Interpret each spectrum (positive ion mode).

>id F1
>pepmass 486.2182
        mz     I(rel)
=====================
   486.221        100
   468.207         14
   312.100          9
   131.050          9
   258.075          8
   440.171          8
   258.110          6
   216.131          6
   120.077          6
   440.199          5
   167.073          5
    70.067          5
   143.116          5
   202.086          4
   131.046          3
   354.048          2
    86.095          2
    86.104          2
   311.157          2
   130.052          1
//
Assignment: Ranked ion formulas (unconfirmed): C26H30F2N3O4+ 0.24. Elutes at 15.1 min.

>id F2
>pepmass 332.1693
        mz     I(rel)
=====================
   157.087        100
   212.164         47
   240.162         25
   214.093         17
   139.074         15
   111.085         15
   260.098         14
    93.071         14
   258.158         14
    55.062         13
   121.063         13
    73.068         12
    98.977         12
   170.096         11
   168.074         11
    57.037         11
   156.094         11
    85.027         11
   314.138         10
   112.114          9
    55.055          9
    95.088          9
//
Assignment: By mass alone: 170.096 C12H12N+, 93.071 C7H9+, 55.055 C4H7+. Elutes at 15.1 min.

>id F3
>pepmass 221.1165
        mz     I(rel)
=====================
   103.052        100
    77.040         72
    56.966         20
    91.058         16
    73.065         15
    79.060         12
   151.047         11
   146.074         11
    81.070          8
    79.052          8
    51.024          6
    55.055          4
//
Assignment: Tentative composition C13H17O3+. This spectrum alone may not be enough to confirm it. Some main peaks are unassigned, so the spectrum may be mixed. Elutes at 15.1 min.

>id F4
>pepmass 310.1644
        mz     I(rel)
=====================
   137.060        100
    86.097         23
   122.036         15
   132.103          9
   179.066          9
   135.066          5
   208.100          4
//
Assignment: Tentative composition C16H24NO5+. (p = 0.69). Elutes at 15.0 min.
Peaks:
86.097: C5H12N+
122.036: C7H6O2+•
135.066: C5H11O4+
137.060: C8H9O2+

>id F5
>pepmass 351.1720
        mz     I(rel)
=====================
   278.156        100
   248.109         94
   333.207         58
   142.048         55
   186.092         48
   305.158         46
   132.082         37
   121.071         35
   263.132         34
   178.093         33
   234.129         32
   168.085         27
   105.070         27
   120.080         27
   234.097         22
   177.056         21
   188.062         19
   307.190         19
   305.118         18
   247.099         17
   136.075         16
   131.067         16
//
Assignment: By mass alone: 132.082 C9H10N+, 105.070 C8H9+. Elutes at 15.1 min.

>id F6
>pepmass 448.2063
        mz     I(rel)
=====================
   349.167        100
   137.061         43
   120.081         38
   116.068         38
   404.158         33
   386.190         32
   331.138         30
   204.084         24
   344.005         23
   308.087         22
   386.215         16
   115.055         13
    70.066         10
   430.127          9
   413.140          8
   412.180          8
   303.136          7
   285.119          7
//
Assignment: By mass alone: 120.081 C8H10N+, 115.055 C9H7+, 70.066 C4H8N+. Elutes at 14.9 min.

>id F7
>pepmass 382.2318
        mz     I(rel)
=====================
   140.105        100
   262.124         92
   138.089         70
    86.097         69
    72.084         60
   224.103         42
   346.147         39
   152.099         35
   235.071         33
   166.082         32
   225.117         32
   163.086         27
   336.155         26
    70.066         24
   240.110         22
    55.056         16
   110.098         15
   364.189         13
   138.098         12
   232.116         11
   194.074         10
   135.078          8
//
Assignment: Composition C19H32N3O5+; not identified further. Another ion of the same compound would help confirm this. Elutes at 15.1 min.

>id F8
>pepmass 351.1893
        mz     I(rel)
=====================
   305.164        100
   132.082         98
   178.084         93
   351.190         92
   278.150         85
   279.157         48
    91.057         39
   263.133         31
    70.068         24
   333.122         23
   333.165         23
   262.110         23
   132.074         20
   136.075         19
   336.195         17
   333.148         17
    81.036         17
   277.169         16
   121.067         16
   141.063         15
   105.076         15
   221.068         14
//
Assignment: Tentative composition C18H27N2O5+. Another ion of the same compound would help confirm this. (p = 0.73). Elutes at 15.1 min.
Peaks:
132.082: C9H10N+
136.075: C8H10NO+
221.068: C11H11NO4+•
263.133: C18H17NO+•
277.169: C16H23NO3+•
278.150: C16H22O4+•
305.164: C17H23NO4+•
351.190: precursor

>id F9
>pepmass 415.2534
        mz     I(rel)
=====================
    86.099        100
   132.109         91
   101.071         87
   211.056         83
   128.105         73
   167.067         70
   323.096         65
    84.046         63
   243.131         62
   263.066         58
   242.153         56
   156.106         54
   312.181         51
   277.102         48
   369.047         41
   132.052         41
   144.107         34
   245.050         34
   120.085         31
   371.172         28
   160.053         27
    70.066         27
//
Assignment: By mass alone: 101.071 C4H9N2O+, 70.066 C4H8N+. Elutes at 15.1 min.

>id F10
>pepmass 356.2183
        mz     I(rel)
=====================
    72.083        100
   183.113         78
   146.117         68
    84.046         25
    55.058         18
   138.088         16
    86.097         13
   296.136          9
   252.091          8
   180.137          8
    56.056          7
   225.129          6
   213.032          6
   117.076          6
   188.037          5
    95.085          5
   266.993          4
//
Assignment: Composition C17H30N3O5+; not identified further. (p = 0.96). Elutes at 14.9 min.
Peaks:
86.097: C5H12N+
95.085: C7H11+
138.088: C3H12N3O3+
146.117: C7H16NO2+
180.137: C11H18NO+
183.113: C9H15N2O2+
225.129: C16H17O+

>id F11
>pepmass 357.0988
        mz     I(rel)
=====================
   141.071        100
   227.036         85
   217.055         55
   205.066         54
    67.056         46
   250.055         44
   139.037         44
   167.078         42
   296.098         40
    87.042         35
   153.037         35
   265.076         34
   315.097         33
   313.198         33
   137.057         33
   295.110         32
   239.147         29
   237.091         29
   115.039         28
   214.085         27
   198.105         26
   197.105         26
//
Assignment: By mass alone: 141.071 C11H9+, 115.039 C5H7O3+. Elutes at 15.1 min.

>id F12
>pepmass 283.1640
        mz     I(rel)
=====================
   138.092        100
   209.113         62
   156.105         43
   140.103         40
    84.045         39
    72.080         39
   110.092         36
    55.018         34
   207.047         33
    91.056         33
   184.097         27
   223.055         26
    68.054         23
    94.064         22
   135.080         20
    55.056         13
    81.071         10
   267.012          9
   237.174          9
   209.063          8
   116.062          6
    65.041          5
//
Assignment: By mass alone: 84.045 C4H6NO+, 81.071 C6H9+, 72.080 C4H10N+, 55.018 C3H3O+. Elutes at 15.0 min.

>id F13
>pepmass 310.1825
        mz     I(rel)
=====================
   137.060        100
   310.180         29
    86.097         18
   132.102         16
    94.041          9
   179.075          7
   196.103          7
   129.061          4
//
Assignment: Tentative composition C17H28NO2S+. (p = 0.52). Elutes at 15.0 min.
Peaks:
86.097: C5H12N+
132.102: C6H14NO2+
137.060: C8H9O2+
310.180: precursor

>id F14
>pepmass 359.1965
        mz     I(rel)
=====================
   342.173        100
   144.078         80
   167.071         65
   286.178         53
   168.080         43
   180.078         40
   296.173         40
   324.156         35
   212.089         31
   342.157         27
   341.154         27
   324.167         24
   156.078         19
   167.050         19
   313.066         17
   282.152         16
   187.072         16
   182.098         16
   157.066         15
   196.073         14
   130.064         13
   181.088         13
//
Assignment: Neutral losses: NH3 to 342.173. Elutes at 15.0 min.

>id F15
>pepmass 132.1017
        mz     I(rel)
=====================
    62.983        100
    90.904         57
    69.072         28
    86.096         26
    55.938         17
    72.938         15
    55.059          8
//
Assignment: Composition C6H14NO2+; not identified further. Some main peaks are unassigned, so the spectrum may be mixed. Elutes at 15.0 min.

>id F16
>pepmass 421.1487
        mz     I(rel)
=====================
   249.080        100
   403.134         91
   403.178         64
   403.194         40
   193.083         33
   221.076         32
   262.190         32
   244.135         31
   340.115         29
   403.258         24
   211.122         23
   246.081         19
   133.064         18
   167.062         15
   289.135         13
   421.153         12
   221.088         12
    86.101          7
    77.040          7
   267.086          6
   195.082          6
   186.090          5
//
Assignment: Tentative composition C21H25O9+. A better scan would help confirm this. Some main peaks are unassigned, so the spectrum may be mixed. Elutes at 15.0 min.

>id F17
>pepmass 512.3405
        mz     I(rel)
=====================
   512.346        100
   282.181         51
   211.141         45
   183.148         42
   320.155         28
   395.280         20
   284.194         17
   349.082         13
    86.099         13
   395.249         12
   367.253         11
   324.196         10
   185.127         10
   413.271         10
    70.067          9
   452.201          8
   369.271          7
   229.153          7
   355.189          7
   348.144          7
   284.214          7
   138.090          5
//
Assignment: C25H46N5O6+; most likely C25H45N5O6 as [M+H]+. No structure assigned. Class: Polypeptides. A better scan would help confirm this. (p = 0.92). Elutes at 15.1 min.
Peaks:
138.090: C6H10N4+•
211.141: C6H19N4O4+
282.181: C14H24N3O3+
284.194: C9H26N5O5+
284.214: C20H28O+•
320.155: C11H22N5O6+
324.196: C18H28O5+•
367.253: C15H35N4O6+
369.271: C15H37N4O6+
512.346: precursor

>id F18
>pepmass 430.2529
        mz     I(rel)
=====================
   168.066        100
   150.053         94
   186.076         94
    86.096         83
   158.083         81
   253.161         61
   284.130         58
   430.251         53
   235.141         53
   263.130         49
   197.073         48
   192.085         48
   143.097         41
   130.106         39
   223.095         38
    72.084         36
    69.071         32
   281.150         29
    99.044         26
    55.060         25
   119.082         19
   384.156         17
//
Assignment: By mass alone: 168.066 C8H10NO3+, 86.096 C5H12N+, 69.071 C5H9+. Elutes at 15.0 min.

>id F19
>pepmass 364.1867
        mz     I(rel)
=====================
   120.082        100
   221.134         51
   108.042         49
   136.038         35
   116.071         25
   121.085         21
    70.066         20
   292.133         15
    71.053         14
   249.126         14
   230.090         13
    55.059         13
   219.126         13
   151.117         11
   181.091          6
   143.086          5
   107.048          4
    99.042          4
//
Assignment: By mass alone: 143.086 C11H11+, 116.071 C5H10NO2+, 70.066 C4H8N+. Elutes at 15.0 min.

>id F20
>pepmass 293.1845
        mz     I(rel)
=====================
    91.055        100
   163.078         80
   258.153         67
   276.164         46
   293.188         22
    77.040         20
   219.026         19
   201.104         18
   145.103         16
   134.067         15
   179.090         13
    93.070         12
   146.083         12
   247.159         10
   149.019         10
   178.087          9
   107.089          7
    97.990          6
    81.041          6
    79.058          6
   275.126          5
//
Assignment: C16H25N2O3+; most likely C16H24N2O3 as [M+H]+. No structure assigned. Elutes at 15.1 min.

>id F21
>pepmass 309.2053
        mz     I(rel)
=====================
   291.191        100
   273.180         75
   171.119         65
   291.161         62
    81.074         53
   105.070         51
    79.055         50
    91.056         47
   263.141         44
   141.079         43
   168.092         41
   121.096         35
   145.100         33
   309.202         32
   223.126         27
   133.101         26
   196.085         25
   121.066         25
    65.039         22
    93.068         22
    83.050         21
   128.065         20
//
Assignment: Composition C18H29O4+; not identified further. Elutes at 15.1 min.

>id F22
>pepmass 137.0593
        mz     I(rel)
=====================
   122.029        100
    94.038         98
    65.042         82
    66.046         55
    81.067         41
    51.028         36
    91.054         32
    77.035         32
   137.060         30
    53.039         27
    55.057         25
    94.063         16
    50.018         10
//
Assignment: Tentative composition C8H9O2+. Some main peaks are unassigned, so the spectrum may be mixed. Elutes at 15.1 min.

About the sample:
Source given for the study: vinegar
Acquired on: Agilent 5977B,  TripleTOF5600
Run details: material: commercial vinegar
Data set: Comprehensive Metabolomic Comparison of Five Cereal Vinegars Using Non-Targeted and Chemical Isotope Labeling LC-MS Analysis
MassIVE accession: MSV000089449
